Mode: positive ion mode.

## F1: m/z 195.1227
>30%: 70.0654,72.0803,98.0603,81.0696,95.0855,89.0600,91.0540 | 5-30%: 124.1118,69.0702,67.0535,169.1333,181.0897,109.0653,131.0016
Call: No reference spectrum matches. Candidate ion formulas, none certain: C9H15N4O+, score 0.11. By mass alone: 124.1118 C8H14N+, 89.0600 C4H9O2+, 72.0803 C4H10N+, 70.0654 C4H8N+. It comes off at 23.5 min.

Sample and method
Mass spectrometer: maXis
Preparation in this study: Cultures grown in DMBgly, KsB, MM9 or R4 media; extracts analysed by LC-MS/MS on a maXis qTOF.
Sample: run type: medium control; medium: R4
Title: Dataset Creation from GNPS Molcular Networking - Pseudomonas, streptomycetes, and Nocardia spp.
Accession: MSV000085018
